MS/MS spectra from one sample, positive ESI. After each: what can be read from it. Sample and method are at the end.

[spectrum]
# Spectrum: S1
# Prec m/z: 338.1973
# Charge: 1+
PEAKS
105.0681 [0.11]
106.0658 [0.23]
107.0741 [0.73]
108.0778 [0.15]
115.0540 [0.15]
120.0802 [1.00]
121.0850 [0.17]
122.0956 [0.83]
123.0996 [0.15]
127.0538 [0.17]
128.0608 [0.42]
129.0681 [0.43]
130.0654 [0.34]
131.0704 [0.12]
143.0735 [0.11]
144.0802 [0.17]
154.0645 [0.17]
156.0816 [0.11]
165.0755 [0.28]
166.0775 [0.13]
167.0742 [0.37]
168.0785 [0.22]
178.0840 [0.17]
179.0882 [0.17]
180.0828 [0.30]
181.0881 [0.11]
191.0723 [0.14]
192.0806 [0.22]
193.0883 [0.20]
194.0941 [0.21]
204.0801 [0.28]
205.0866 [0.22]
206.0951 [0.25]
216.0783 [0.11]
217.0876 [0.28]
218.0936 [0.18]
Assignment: By mass alone: 165.0755 C6H13O5+, 144.0802 C10H10N+, 127.0538 C10H7+, 122.0956 C8H12N+, 120.0802 C8H10N+. Commonly read as 120.0802 (phenylalanine immonium), though other structures fit. No confident formula. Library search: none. Observed at 1057 s.

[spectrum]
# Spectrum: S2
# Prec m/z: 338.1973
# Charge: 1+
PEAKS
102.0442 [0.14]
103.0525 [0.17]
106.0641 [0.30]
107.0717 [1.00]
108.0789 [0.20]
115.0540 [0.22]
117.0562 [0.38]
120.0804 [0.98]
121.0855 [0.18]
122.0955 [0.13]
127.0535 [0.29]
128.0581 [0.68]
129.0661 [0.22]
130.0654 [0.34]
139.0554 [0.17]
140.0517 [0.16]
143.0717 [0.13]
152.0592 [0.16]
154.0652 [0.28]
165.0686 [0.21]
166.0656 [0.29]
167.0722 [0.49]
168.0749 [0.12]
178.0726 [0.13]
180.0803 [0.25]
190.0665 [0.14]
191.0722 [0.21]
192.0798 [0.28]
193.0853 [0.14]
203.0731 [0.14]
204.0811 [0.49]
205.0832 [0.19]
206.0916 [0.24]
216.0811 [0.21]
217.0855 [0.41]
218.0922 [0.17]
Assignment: By mass alone: 127.0535 C10H7+, 122.0955 C8H12N+, 120.0804 C8H10N+, 115.0540 C9H7+. Commonly read as 120.0804 (phenylalanine immonium), though other structures fit. No confident formula. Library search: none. Observed at 1057 s.

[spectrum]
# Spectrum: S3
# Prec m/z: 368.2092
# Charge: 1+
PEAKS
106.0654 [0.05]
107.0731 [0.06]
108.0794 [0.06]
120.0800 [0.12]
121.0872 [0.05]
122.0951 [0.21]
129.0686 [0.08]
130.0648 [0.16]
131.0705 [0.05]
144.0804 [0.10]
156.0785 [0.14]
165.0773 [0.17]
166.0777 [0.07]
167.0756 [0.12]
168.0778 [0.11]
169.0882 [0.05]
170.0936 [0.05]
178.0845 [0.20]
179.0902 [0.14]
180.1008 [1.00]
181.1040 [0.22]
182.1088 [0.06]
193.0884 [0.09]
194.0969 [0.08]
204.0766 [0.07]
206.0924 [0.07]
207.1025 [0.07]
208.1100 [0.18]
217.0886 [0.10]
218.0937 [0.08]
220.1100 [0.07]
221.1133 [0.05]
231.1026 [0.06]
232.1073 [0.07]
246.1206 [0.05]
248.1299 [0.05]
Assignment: By mass alone: 144.0804 C10H10N+, 130.0648 C9H8N+, 120.0800 C8H10N+. Commonly read as 130.0648 (indole methylene), though other structures fit. No confident formula. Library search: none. Observed at 1058 s.

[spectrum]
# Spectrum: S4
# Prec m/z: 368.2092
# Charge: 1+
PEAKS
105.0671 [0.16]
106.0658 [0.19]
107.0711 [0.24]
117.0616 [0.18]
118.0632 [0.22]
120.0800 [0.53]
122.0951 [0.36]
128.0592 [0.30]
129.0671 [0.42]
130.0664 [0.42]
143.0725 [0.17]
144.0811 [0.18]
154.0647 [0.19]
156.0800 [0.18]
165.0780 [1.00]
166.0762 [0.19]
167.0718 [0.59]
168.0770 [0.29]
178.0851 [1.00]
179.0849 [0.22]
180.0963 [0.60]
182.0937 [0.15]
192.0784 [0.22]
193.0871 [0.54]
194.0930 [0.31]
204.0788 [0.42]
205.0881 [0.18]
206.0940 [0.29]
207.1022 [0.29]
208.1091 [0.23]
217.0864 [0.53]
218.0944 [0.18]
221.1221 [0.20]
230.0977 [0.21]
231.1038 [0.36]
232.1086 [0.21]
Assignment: By mass alone: 156.0800 C11H10N+, 120.0800 C8H10N+. Commonly read as 120.0800 (phenylalanine immonium), though other structures fit. No confident formula. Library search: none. Observed at 1058 s.

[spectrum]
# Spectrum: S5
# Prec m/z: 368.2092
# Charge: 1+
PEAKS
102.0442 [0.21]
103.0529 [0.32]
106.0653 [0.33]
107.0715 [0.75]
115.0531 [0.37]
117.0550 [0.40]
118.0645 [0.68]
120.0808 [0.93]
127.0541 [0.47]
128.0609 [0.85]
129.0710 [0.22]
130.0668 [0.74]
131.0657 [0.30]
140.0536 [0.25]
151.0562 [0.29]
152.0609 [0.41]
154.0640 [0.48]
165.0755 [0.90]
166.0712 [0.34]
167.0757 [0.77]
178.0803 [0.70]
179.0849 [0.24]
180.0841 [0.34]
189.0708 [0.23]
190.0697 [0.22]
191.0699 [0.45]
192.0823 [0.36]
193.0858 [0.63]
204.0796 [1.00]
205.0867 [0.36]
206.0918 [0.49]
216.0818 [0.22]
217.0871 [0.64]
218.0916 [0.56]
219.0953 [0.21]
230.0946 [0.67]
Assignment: By mass alone: 165.0755 C6H13O5+, 127.0541 C10H7+, 120.0808 C8H10N+, 118.0645 C8H8N+, 106.0653 C7H8N+. Commonly read as 120.0808 (phenylalanine immonium), though other structures fit. No confident formula. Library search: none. Observed at 1058 s.

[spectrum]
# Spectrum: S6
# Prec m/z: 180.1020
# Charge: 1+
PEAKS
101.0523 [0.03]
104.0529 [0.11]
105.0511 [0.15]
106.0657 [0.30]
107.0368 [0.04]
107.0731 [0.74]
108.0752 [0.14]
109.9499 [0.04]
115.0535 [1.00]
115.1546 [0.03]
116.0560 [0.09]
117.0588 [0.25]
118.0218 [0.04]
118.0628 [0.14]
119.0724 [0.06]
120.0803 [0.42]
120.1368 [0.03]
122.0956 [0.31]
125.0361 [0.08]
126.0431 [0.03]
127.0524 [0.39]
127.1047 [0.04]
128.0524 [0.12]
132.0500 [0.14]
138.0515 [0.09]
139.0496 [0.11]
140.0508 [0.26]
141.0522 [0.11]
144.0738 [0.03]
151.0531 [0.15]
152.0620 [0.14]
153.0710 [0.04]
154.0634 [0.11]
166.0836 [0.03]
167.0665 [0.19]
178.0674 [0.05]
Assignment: Losses from the precursor: C2H4O2 to 120.0803. Peaks explained: 122.0956 C8H12N+, 120.0803 C8H10N+, 115.0535 C9H7+, 106.0657 C7H8N+. Ion C10H14NO2+, likely [M+H]+ of C10H13NO2; structure open. Observed at 1059 s.

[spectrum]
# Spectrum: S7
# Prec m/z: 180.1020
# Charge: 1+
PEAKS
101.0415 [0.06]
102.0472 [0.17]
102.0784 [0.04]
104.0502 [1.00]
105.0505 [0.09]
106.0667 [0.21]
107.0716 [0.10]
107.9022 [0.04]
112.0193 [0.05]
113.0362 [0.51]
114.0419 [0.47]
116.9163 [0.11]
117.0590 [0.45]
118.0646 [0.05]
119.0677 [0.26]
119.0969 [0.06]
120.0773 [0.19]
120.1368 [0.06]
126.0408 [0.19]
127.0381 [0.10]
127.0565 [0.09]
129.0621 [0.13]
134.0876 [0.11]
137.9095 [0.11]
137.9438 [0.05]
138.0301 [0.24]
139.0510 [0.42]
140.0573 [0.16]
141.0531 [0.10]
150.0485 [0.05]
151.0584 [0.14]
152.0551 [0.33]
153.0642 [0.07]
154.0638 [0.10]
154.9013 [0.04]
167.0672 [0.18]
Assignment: Ion C10H14NO2+, likely [M+H]+ of C10H13NO2; structure open. Much of the strong signal is not assigned to this ion. Observed at 1059 s.

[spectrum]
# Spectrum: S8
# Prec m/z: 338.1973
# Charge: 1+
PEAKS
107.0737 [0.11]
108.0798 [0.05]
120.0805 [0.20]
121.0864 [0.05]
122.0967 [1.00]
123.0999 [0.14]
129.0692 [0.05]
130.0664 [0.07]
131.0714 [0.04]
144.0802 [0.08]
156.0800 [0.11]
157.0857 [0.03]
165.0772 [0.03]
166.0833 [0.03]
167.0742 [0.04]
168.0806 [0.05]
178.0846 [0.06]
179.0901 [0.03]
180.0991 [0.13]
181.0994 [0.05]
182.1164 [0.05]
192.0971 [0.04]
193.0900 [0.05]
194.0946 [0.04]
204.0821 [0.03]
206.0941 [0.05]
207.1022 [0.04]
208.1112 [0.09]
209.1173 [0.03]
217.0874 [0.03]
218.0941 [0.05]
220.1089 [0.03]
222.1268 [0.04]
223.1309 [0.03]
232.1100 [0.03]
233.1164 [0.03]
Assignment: By mass alone: 144.0802 C10H10N+, 120.0805 C8H10N+. Commonly read as 120.0805 (phenylalanine immonium), though other structures fit. No confident formula. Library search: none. Observed at 1062 s.

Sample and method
Sample origin: Mostuea brunonis
MS platform: Agilent 6530 QTOF
Preparation in this study: Stem alkaloid extract analysed on an Agilent 6530 QTOF.
Study design: Alkaloid extract of Mostuea brunonis stems was profiled by LC-MS to characterize its alkaloids, including sarpagane-type.
Material: stem
Extract: alkaloid extract
Method: Agilent 6530 QTOF
Study: Mostuea brunonis stem alkaloid extract
